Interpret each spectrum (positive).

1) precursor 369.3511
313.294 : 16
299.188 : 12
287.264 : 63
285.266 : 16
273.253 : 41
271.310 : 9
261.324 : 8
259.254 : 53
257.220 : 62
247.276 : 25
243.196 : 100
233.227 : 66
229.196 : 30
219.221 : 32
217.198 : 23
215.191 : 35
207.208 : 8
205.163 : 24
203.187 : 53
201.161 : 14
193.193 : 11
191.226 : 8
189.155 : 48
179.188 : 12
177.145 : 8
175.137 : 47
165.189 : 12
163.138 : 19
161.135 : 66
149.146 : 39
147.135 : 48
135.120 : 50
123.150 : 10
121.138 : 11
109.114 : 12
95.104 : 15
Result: Ion formula probably C27H45+. This scan alone may not settle the call. Some main peaks are unassigned, so the spectrum may be mixed. RT 1757 s.

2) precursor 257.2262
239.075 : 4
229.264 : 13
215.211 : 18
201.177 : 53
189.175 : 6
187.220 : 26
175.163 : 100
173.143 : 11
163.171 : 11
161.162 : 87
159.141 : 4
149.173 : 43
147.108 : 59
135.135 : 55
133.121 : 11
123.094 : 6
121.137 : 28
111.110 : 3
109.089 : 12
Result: Composition C19H29+; not identified further. This scan alone may not settle the call. Some main peaks are unassigned, so the spectrum may be mixed. RT 1759 s.

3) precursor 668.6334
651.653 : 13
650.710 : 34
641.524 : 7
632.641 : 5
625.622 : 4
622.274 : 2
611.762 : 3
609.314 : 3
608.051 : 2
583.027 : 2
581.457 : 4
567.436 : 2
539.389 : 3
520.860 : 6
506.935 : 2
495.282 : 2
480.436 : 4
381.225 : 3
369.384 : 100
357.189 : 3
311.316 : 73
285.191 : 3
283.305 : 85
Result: Composition C45H82NO2+; not identified further. This scan alone may not settle the call. Some main peaks are unassigned, so the spectrum may be mixed. RT 1764 s.

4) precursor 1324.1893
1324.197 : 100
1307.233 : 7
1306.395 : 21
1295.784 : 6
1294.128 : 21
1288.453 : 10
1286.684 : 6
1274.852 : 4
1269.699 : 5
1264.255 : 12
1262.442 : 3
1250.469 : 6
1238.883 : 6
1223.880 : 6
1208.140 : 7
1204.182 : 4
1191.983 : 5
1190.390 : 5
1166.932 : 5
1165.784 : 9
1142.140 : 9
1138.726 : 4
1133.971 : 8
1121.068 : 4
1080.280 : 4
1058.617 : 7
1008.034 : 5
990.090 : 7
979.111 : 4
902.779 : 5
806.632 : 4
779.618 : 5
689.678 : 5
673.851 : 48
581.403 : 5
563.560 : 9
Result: Ion formula probably C90H156NaO4+. Another ion of the same compound would help confirm this. RT 1767 s.

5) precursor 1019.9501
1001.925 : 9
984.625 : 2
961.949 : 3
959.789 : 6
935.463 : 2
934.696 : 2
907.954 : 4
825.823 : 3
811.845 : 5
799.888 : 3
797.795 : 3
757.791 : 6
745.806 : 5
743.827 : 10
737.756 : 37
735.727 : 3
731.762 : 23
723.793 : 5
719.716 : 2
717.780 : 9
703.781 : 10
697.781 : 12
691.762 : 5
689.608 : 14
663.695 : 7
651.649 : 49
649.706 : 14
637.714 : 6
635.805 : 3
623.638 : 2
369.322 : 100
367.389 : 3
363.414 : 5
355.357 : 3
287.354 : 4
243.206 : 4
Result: Ion formula probably C72H123O2+. This scan alone may not settle the call. RT 1767 s.

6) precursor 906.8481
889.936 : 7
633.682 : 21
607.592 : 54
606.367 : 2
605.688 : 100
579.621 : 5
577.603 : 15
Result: Ion formula probably C57H112NO6+. This scan alone may not settle the call. RT 1769 s.

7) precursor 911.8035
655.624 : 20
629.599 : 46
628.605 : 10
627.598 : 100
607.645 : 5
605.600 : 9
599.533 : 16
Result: Composition C57H108NaO6+; not identified further. This scan alone may not settle the call. RT 1771 s.

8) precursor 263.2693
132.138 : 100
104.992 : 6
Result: Ion formula probably C14H35N2O2+. Confidence 0.74. RT 1771 s.
Annotated peaks: 132.138 C7H18NO+

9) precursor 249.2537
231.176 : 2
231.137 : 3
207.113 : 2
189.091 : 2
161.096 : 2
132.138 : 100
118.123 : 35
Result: Small ions: 132.138 C7H18NO+, 118.123 C6H16NO+. RT 1777 s.

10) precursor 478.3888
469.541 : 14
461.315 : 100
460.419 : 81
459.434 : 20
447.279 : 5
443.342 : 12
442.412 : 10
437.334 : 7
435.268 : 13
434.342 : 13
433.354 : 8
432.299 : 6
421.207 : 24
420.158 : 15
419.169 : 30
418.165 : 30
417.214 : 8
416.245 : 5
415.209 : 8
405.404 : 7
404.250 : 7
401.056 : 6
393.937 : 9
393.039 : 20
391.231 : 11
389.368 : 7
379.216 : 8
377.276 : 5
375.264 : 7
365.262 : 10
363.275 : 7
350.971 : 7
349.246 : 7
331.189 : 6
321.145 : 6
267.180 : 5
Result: Ion formula probably C29H52NO4+. This scan alone may not settle the call. RT 1791 s.

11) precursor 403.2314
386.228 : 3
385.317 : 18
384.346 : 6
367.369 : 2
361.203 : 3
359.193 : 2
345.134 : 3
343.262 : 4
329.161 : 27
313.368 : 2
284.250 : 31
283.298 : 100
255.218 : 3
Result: Ion formula probably C20H35O8+. This scan alone may not settle the call. RT 1794 s.

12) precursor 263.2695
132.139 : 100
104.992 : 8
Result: Ion formula probably C14H35N2O2+. Confidence 0.74. RT 1800 s.
Annotated peaks: 132.139 C7H18NO+

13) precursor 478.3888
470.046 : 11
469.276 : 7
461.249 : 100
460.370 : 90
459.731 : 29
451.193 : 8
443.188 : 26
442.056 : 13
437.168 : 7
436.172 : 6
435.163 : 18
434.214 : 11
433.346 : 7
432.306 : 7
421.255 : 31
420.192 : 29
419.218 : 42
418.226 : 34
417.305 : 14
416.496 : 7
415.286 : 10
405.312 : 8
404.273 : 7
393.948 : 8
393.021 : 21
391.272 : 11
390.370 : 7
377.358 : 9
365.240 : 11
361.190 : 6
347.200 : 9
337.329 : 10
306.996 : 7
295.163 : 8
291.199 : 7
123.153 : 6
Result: Ion formula probably C29H52NO4+. This scan alone may not settle the call. RT 1813 s.

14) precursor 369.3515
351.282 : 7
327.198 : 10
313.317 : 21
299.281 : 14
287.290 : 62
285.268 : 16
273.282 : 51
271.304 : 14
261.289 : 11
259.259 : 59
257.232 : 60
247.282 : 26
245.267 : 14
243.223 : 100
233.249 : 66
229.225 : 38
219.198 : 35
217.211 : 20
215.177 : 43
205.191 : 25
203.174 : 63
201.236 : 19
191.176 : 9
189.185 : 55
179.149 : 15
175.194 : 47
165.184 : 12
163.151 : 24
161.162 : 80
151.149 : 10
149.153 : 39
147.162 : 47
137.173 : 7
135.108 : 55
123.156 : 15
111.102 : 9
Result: Ion formula probably C27H45+. This scan alone may not settle the call. Some main peaks are unassigned, so the spectrum may be mixed. RT 1822 s.

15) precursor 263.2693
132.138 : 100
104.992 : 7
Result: Ion formula probably C14H35N2O2+. Confidence 0.74. RT 1823 s.
Annotated peaks: 132.138 C7H18NO+

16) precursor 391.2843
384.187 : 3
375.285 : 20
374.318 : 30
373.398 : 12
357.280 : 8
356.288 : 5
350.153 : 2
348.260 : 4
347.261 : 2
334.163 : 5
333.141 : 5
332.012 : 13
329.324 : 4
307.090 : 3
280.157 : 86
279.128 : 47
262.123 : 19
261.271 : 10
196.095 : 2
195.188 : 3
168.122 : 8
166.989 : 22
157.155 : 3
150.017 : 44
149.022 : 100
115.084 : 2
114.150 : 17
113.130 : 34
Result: Ion C24H39O4+, likely [M+H]+ of C24H38O4; structure open. Some main peaks are unassigned, so the spectrum may be mixed. RT 1838 s.

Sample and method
Sample origin: Homo sapiens
MS platform: LTQ Velos ETD
Sample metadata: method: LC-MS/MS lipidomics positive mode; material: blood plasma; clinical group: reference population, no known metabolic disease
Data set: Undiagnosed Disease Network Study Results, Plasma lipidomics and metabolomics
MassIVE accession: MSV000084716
